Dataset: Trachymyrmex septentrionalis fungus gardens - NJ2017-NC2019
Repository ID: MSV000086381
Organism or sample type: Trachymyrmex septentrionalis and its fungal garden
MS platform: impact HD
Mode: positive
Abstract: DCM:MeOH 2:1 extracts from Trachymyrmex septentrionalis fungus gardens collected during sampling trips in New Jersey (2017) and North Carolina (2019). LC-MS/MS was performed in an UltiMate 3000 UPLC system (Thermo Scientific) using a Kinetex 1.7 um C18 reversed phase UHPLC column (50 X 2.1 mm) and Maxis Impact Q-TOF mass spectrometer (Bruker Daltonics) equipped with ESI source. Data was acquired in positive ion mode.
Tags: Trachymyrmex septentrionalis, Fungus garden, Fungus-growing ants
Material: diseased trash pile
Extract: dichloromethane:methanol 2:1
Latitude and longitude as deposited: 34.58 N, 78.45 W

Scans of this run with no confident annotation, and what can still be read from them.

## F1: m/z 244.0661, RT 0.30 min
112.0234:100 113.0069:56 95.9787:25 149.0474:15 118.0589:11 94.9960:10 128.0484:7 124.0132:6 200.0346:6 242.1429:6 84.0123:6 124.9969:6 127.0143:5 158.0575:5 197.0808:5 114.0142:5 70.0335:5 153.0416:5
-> Ion formula probably C7H10N5O5+.

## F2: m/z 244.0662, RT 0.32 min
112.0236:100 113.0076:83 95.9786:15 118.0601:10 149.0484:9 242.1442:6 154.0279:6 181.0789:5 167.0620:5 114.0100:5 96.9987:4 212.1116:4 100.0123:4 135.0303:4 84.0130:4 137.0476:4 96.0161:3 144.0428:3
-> Ion formula probably C7H10N5O5+. Confidence 0.74.
Annotated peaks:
  m/z 112.0236 CH6NO5+
  m/z 118.0601 C3H8N3O2+

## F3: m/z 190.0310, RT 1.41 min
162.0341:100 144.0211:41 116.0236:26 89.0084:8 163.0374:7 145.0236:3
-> Probably not a sample metabolite as such: calcium adduct ion, CaC6H13NOCl+. Confidence 0.62.

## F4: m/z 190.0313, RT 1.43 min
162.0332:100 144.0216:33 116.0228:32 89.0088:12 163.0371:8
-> Probably not a sample metabolite as such: calcium adduct ion, CaC6H13NOCl+. Confidence 0.62.

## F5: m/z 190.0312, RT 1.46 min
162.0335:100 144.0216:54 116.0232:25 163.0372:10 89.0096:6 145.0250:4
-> Probably not a sample metabolite as such: calcium adduct ion, CaC6H13NOCl+. Confidence 0.62.

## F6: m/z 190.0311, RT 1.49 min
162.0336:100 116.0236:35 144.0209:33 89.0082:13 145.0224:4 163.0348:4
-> Probably not a sample metabolite as such: calcium adduct ion, CaC6H13NOCl+. Confidence 0.62.

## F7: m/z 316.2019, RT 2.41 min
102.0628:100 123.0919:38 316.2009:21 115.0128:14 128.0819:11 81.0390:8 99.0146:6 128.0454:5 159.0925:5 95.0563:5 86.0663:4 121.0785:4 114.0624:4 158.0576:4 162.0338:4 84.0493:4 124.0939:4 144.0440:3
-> By mass alone: 128.0819 C5H10N3O+, 123.0919 C7H11N2+.

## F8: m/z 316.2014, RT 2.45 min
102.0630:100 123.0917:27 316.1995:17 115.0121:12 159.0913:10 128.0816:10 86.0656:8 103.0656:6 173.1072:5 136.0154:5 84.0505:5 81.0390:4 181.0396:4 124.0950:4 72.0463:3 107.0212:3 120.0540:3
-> By mass alone: 173.1072 C11H13N2+, 159.0913 C10H11N2+, 128.0816 C5H10N3O+, 123.0917 C7H11N2+.

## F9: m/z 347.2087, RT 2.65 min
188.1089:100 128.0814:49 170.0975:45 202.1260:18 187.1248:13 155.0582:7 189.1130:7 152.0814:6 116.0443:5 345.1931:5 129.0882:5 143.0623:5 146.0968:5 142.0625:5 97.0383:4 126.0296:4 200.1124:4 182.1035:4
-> By mass alone: 152.0814 C7H10N3O+, 128.0814 C5H10N3O+.

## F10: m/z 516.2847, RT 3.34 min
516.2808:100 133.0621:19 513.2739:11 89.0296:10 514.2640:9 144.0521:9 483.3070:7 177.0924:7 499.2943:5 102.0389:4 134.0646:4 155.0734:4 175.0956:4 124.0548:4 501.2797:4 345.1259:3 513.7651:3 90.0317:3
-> Unknown.

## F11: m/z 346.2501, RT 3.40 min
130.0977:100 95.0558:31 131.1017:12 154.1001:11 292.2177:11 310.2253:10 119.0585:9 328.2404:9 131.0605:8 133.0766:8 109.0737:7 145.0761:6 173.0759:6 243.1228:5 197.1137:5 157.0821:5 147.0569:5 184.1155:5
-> Neutral losses: 3 H2O to 292.2177. By mass alone: 145.0761 C9H9N2+, 131.0605 C8H7N2+, 130.0977 C5H12N3O+.

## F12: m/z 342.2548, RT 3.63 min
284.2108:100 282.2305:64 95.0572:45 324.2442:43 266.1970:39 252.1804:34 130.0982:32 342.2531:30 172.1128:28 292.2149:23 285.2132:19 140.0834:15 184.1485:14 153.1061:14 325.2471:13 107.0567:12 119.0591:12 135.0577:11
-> Neutral losses: H2O to 324.2442.

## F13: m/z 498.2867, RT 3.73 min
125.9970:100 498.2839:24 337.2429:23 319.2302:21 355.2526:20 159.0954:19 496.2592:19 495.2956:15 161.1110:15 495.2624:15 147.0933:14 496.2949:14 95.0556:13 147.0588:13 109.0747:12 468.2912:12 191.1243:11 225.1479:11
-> No annotation.

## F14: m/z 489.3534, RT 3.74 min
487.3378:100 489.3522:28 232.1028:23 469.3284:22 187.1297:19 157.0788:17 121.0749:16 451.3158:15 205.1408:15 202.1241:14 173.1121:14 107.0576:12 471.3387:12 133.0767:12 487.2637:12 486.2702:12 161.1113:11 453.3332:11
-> No annotation.

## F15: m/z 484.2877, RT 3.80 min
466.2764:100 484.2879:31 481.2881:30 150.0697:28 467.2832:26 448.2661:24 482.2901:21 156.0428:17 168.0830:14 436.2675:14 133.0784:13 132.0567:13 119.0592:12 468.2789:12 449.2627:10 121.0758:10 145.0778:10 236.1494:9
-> Neutral losses: H2O to 466.2764, 2 H2O to 448.2661. By mass alone: 121.0758 C7H9N2+.

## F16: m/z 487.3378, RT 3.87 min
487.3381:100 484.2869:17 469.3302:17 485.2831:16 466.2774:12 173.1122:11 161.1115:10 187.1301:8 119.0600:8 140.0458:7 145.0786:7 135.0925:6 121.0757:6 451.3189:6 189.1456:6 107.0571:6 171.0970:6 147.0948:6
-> By mass alone: 140.0458 C5H6N3O2+, 121.0757 C7H9N2+, 119.0600 C7H7N2+.

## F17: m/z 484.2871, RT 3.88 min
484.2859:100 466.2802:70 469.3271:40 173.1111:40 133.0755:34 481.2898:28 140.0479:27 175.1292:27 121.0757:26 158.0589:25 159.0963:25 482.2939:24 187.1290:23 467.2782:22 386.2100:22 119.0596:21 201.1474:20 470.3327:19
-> By mass alone: 121.0757 C7H9N2+.

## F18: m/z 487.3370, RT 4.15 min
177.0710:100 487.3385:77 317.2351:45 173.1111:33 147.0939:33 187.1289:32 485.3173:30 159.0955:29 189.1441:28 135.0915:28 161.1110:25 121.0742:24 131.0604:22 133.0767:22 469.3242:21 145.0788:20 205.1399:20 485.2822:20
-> By mass alone: 135.0915 C8H11N2+, 131.0604 C8H7N2+.

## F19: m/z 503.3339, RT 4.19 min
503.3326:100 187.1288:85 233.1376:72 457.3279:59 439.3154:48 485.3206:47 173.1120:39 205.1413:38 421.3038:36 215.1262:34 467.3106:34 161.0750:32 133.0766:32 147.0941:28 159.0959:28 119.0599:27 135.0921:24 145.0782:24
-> Neutral losses: 2 H2O to 467.3106, CH2O2 to 457.3279. By mass alone: 135.0921 C8H11N2+, 119.0599 C7H7N2+.

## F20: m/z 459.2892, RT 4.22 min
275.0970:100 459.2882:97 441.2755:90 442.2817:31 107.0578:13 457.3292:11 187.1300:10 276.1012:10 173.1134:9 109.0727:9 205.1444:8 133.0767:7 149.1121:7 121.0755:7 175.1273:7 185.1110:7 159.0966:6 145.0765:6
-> By mass alone: 145.0765 C9H9N2+.

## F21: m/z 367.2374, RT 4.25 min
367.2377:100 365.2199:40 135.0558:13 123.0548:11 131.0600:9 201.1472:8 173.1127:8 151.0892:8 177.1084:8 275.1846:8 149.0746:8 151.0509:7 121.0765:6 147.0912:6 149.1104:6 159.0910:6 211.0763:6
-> By mass alone: 147.0912 C9H11N2+, 131.0600 C8H7N2+, 121.0765 C7H9N2+.

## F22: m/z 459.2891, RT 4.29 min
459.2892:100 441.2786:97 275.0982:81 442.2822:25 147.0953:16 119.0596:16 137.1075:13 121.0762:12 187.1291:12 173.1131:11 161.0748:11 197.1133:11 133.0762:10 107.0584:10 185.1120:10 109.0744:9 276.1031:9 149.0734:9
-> Neutral losses: H2O to 441.2786. By mass alone: 137.1075 C8H13N2+, 133.0762 C8H9N2+, 121.0762 C7H9N2+. Candidate ion formulas, none certain: C23H43N2O5S+, score 0.15.

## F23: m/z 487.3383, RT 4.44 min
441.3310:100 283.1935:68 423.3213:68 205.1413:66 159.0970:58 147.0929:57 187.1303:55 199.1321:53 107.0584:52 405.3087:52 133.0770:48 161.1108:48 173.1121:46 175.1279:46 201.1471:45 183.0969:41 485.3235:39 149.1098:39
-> Neutral losses: CH2O2 to 441.3310, CH2O2 + H2O to 423.3213.

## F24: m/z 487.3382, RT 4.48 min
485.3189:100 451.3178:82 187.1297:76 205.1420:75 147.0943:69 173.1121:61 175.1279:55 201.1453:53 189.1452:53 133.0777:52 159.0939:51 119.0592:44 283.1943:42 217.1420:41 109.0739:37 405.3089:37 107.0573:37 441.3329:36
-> Neutral losses: CH2O2 to 441.3329.

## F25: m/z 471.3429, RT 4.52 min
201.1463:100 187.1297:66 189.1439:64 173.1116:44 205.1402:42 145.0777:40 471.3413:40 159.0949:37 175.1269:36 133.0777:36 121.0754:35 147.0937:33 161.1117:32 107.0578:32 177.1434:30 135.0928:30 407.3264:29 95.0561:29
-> Neutral losses: CH2O2 + H2O to 407.3264.
